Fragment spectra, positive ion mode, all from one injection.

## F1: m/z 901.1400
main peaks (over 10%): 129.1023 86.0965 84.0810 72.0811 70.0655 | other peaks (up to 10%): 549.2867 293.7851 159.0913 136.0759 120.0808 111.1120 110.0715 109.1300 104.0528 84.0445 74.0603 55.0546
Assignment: Low-mass fragments fit 120.0808 C8H10N+, 86.0965 C5H12N+, 84.0810 C5H10N+, 84.0445 C4H6NO+, 74.0603 C3H8NO+, 72.0811 C4H10N+, 70.0655 C4H8N+, 55.0546 C4H7+. Possible markers: 86.0965 (leucine or isoleucine immonium), 84.0810 (lysine or pipecolate immonium), 70.0655 (proline immonium). No confident formula. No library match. RT 5.6 min.

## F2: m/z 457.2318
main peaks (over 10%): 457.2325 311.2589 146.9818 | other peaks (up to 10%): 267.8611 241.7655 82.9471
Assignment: Best ion formula, uncertain: C21H39NaO7P+. Another ion of the same compound would help confirm this. (p = 0.89). RT 5.8 min.
Fragment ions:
  457.2325 precursor
  311.2589 C19H35O3+
  146.9818 C2H5NaO4P+

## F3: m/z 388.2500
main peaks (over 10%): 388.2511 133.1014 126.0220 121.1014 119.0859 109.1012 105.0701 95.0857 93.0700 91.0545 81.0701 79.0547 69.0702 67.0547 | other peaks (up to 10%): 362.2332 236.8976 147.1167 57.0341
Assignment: Likely the lipid FA 18:2 amide of taurine (C20H37NO4S, [M+H]+). (p = 0.78). RT 6.3 min.
Fragment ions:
  388.2511 precursor
  147.1167 C11H15+
  133.1014 C10H13+
  126.0220 C2H8NO3S+
  121.1014 C9H13+
  119.0859 C9H11+
  109.1012 C8H13+
  105.0701 C8H9+
  95.0857 C7H11+
  93.0700 C7H9+
  91.0545 C7H7+
  81.0701 C6H9+
  79.0547 C6H7+
  69.0702 C5H9+
  67.0547 C5H7+
  57.0341 C3H5O+

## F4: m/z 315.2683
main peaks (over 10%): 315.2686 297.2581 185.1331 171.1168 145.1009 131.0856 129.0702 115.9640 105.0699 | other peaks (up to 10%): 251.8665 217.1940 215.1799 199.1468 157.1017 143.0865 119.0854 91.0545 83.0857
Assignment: Tentatively the lipid FA 22:4 (C22H36O2, [M+H-H2O]+). (p = 0.63). RT 8.3 min.
Fragment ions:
  315.2686 precursor
  297.2581 C22H33+ (H2O lost)
  215.1799 C16H23+
  185.1331 C14H17+
  171.1168 C13H15+
  157.1017 C12H13+
  145.1009 C11H13+
  143.0865 C11H11+
  131.0856 C10H11+
  129.0702 C10H9+
  119.0854 C9H11+
  105.0699 C8H9+
  91.0545 C7H7+
  83.0857 C6H11+

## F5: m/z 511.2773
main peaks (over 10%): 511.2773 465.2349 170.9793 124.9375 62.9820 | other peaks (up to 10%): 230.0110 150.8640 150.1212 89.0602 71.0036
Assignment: Losses from the precursor: C2H6O to 465.2349. Low-mass fragments fit 89.0602 C4H9O2+. No confident formula. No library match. RT 8.3 min.

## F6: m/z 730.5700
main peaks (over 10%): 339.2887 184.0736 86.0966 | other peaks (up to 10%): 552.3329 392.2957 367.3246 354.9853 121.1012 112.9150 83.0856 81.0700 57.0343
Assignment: Best ion formula, uncertain: C41H81NO7P+. A better scan would help confirm this. (p = 0.82). RT 8.9 min.
Fragment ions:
  392.2957 C27H38NO+
  339.2887 C21H39O3+
  184.0736 C5H15NO4P+
  121.1012 C9H13+
  86.0966 C5H12N+
  81.0700 C6H9+

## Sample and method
Species: Mus musculus
Instrument: Q Exactive
Preparation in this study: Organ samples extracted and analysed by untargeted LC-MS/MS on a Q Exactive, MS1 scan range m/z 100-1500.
Sample metadata: sex: female
Project: ABX 3D Mouse Plates 22-28
Repository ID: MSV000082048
